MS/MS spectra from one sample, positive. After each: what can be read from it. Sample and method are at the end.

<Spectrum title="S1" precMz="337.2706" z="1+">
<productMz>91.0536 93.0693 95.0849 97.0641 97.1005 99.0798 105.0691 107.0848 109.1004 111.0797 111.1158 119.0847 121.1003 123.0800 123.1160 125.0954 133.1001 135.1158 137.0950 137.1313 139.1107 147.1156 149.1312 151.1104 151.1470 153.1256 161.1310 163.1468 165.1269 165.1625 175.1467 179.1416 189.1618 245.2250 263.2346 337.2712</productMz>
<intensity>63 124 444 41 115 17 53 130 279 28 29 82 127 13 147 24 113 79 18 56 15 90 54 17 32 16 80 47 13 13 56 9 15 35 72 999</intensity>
<assignment>"C7H7+" "C7H9+" "C7H11+" "C6H9O+" "C7H13+" "" "C8H9+" "C8H11+" "C8H13+" "C7H11O+" "C8H15+" "C9H11+" "C9H13+" "" "C9H15+" "C8H13O+" "C10H13+" "C10H15+" "" "C10H17+" "" "C11H15+ (C10H22O3 lost)" "C11H17+ (C10H20O3 lost)" "" "C11H19+ (C10H18O3 lost)" "" "C12H17+ (C9H20O3 lost)" "C12H19+ (C9H18O3 lost)" "" "" "C13H19+ (C8H18O3 lost)" "" "" "C18H29+ (C3H8O3 lost)" "C18H31O+ (C3H6O2 lost)" "C21H37O3+ precursor"</assignment>
</Spectrum>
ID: Likely the lipid MG 18:2 (C21H38O4, [M+H-H2O]+). Observed at 2458 s.

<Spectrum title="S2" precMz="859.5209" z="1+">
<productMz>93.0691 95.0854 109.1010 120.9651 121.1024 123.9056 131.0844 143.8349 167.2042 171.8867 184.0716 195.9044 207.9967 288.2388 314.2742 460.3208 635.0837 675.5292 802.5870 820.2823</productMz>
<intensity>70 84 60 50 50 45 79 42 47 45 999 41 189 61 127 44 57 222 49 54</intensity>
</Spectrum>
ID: Tentatively the lipid PS 42:9 (C48H76NO10P, [M+H]+). The selected precursor is its M+1 isotope peak. Observed at 2471 s.

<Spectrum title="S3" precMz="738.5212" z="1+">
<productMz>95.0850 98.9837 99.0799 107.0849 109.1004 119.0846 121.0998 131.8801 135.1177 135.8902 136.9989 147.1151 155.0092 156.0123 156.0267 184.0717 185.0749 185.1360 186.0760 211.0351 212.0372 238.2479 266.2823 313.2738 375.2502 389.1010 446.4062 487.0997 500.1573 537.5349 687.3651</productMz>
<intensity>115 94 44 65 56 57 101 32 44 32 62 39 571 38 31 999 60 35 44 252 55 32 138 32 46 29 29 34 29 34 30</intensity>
<assignment>"C7H11+" "H4O4P+" "C6H11O+" "C8H11+" "C8H13+" "C9H11+" "C9H13+" "" "" "" "C3H6O4P+" "" "C3H8O5P+" "" "" "C5H15NO4P+" "" "" "" "C6H12O6P+" "" "" "C18H36N+" "" "C23H35O4+" "" "" "" "" "" ""</assignment>
</Spectrum>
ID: Tentative composition C38H77NO10P+. This scan alone may not settle the call. Observed at 2476 s.

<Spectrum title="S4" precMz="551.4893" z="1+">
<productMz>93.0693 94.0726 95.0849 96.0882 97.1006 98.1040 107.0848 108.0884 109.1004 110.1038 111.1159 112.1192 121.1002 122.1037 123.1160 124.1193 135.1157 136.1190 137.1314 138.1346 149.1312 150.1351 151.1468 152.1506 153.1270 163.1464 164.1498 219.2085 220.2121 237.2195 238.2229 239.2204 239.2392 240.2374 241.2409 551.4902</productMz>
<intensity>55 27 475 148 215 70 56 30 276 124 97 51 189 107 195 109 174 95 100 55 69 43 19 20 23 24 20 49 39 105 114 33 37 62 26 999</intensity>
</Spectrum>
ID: Fragments with one fitting formula: 163.1464 C12H19+, 149.1312 C11H17+, 137.1314 C10H17+, 135.1157 C10H15+, 123.1160 C9H15+, 121.1002 C9H13+, 111.1159 C8H15+, 109.1004 C8H13+, 107.0848 C8H11+, 97.1006 C7H13+, 95.0849 C7H11+, 93.0693 C7H9+. Tentative formulas, best first: C37H63N2O+ 0.13. Observed at 2488 s.

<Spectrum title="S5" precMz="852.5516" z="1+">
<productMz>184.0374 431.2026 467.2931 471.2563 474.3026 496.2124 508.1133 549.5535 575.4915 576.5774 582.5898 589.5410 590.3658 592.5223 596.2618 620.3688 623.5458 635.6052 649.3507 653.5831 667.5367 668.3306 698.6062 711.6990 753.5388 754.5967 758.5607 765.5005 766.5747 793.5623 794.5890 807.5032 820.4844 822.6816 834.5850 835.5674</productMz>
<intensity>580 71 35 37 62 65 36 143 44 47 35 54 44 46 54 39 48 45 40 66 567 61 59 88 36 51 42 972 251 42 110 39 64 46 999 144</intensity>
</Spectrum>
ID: Tentative composition C43H83NO13P+. Observed at 2492 s.

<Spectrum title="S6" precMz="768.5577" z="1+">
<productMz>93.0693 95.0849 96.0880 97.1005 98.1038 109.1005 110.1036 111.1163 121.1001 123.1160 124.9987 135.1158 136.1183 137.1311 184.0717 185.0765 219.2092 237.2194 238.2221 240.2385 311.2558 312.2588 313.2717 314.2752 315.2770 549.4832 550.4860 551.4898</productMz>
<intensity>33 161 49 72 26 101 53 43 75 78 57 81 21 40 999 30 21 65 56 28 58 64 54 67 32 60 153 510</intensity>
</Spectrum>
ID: Fragments with one fitting formula: 135.1158 C10H15+, 123.1160 C9H15+, 121.1001 C9H13+, 109.1005 C8H13+, 97.1005 C7H13+, 95.0849 C7H11+. Observed at 2498 s.

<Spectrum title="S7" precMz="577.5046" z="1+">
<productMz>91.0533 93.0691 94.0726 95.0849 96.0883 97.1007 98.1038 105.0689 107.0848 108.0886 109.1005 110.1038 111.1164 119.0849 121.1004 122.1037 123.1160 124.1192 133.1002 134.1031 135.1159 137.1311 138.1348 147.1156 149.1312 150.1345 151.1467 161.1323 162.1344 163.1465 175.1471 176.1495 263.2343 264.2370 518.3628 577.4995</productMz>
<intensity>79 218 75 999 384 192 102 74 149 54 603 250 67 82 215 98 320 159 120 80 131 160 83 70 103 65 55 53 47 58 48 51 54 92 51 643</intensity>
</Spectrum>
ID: Fragments with one fitting formula: 163.1465 C12H19+, 151.1467 C11H19+, 149.1312 C11H17+, 147.1156 C11H15+, 137.1311 C10H17+, 135.1159 C10H15+, 133.1002 C10H13+, 123.1160 C9H15+, 121.1004 C9H13+, 119.0849 C9H11+, 111.1164 C8H15+, 109.1005 C8H13+, 107.0848 C8H11+, 105.0689 C8H9+, 97.1007 C7H13+, 95.0849 C7H11+, 93.0691 C7H9+, 91.0533 C7H7+. Observed at 2511 s.

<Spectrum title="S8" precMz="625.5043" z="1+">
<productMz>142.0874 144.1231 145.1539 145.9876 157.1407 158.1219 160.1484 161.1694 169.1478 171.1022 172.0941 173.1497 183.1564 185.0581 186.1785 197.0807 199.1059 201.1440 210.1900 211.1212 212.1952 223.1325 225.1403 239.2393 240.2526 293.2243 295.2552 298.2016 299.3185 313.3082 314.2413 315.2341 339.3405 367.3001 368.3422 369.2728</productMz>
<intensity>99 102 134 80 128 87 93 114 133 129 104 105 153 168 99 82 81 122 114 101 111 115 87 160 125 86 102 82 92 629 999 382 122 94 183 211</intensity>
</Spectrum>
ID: Fragments with one fitting formula: 144.1231 C5H14N5+. Observed at 2513 s.

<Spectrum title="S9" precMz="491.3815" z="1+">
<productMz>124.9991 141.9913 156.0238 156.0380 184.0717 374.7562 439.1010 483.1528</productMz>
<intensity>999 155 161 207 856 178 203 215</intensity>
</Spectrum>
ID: Tentative formulas, best first: C27H56O5P+ 0.10. Observed at 2522 s.

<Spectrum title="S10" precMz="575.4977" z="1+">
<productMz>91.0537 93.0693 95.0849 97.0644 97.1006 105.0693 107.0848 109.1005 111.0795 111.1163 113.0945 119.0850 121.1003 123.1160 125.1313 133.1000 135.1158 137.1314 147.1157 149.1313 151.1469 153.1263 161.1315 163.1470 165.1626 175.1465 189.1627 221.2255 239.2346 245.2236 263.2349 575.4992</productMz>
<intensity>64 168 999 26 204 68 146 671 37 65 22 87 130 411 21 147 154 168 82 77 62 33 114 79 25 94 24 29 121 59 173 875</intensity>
<assignment>"C7H7+" "C7H9+" "C7H11+" "" "C7H13+" "C8H9+" "C8H11+" "C8H13+" "" "C8H15+" "" "C9H11+" "C9H13+" "C9H15+" "" "C10H13+" "C10H15+" "C10H17+" "C11H15+" "C11H17+" "C11H19+" "" "C12H17+" "C12H19+" "" "C13H19+" "" "" "C16H31O+" "" "C18H31O+" "C37H67O4+ precursor"</assignment>
</Spectrum>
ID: Tentative composition C37H67O4+. Observed at 2526 s.

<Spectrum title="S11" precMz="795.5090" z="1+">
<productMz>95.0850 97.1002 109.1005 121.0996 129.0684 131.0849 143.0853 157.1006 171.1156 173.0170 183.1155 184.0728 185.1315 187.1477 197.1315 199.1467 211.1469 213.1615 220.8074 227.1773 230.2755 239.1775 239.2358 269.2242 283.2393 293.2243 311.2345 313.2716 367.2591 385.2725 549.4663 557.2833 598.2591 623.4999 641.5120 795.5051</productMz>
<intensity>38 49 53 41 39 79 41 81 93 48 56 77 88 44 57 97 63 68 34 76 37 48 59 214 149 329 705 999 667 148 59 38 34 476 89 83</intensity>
<assignment>"" "C7H13+" "C8H13+" "C9H13+" "" "C10H11+" "C11H11+" "C12H13+" "C13H15+" "" "C14H15+" "" "C14H17+" "C14H19+" "C15H17+" "C15H19+" "C16H19+" "C16H21+" "" "C17H23+" "" "C18H23+" "C16H31O+" "C20H29+" "C21H31+" "C22H29+" "C22H31O+" "C19H37O3+" "" "C25H37O3+" "" "" "" "C41H67O4+ (C3H9O6P lost)" "C41H69O5+ (C3H7O5P lost)" "C44H76O10P+ precursor"</assignment>
</Spectrum>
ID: Ion C44H76O10P+, likely [M+H-H2O]+ of C44H77O11P; structure open. Class: Glycerophospholipids. Observed at 2532 s.

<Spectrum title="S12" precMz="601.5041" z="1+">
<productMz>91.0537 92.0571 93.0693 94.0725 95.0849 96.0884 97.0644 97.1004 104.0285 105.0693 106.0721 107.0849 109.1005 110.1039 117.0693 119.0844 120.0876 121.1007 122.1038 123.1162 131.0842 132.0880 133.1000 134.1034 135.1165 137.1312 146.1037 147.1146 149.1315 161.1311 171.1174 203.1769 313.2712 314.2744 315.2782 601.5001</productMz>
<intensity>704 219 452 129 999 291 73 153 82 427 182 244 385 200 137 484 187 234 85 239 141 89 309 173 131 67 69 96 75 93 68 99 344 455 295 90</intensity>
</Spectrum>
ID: Fragments with one fitting formula: 161.1311 C12H17+, 149.1315 C11H17+, 137.1312 C10H17+, 135.1165 C10H15+, 133.1000 C10H13+, 131.0842 C10H11+, 123.1162 C9H15+, 121.1007 C9H13+, 119.0844 C9H11+, 117.0693 C9H9+, 109.1005 C8H13+, 107.0849 C8H11+, 105.0693 C8H9+, 97.1004 C7H13+, 97.0644 C6H9O+, 95.0849 C7H11+, 93.0693 C7H9+, 91.0537 C7H7+. Commonly read as 91.0537 (benzyl or tropylium), though other structures fit. Observed at 2538 s.

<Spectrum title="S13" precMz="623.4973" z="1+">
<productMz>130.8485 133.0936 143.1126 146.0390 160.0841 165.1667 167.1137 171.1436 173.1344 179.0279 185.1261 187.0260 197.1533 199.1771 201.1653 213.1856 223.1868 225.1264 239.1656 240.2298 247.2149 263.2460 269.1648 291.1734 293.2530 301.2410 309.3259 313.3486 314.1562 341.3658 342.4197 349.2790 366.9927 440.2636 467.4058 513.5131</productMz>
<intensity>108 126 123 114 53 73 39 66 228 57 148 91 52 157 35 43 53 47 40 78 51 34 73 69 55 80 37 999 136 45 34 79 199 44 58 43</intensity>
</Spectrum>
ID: Composition C41H67O4+; not identified further. This scan alone may not settle the call. Much of the strong signal is not assigned to this ion. Observed at 2544 s.

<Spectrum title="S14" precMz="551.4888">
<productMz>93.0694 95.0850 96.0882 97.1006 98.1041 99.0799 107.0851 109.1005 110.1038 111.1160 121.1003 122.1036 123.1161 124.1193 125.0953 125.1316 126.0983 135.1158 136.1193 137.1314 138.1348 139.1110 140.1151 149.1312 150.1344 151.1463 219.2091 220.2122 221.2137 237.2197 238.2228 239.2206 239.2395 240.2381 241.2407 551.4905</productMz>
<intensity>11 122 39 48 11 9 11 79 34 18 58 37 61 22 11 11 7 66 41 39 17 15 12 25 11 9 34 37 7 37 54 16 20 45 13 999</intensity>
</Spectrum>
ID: Fragments with one fitting formula: 149.1312 C11H17+, 139.1110 C9H15O+, 137.1314 C10H17+, 135.1158 C10H15+, 125.1316 C9H17+, 125.0953 C8H13O+, 123.1161 C9H15+, 121.1003 C9H13+, 111.1160 C8H15+, 109.1005 C8H13+, 107.0851 C8H11+, 99.0799 C6H11O+, 97.1006 C7H13+, 95.0850 C7H11+, 93.0694 C7H9+. Observed at 2551 s.

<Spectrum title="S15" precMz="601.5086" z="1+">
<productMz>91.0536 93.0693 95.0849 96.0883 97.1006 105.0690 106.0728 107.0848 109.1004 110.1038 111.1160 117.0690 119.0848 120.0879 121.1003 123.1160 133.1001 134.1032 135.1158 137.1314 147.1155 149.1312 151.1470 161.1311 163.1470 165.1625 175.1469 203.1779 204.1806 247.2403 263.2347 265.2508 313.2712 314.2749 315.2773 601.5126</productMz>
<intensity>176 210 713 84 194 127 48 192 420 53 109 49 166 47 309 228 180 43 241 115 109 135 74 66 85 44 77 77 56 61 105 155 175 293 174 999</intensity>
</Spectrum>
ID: Fragments with one fitting formula: 165.1625 C12H21+, 163.1470 C12H19+, 161.1311 C12H17+, 151.1470 C11H19+, 149.1312 C11H17+, 147.1155 C11H15+, 137.1314 C10H17+, 135.1158 C10H15+, 133.1001 C10H13+, 123.1160 C9H15+, 121.1003 C9H13+, 119.0848 C9H11+, 117.0690 C9H9+, 111.1160 C8H15+, 109.1004 C8H13+, 107.0848 C8H11+, 105.0690 C8H9+, 97.1006 C7H13+, 95.0849 C7H11+, 93.0693 C7H9+, 91.0536 C7H7+. Commonly read as 91.0536 (benzyl or tropylium), though other structures fit. Tentative formulas, best first: C34H69N2O6+ 0.49. Observed at 2597 s.

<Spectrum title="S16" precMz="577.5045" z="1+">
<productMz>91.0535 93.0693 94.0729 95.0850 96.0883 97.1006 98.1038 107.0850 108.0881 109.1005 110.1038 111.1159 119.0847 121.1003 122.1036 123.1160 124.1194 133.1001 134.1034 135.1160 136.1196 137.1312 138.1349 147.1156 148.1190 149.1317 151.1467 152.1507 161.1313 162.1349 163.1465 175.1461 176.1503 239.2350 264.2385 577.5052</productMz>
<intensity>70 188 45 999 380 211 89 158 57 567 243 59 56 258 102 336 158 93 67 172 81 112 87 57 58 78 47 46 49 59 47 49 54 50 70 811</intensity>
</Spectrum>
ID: Fragments with one fitting formula: 149.1317 C11H17+, 147.1156 C11H15+, 137.1312 C10H17+, 135.1160 C10H15+, 133.1001 C10H13+, 123.1160 C9H15+, 121.1003 C9H13+, 119.0847 C9H11+, 111.1159 C8H15+, 109.1005 C8H13+, 107.0850 C8H11+, 97.1006 C7H13+, 95.0850 C7H11+, 93.0693 C7H9+, 91.0535 C7H7+. Observed at 2601 s.

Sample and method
Source: Mus musculus
Study design: Lipidomics of mouse lungs during normal postnatal development, comparing post-natal day 7, day 14 and adult animals. Lipid fractions from a modified Folch extraction were analysed by LC-MS/MS.
Material: lung
Method: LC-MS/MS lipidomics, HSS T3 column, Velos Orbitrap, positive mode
Strain: C57BL/6J
Project: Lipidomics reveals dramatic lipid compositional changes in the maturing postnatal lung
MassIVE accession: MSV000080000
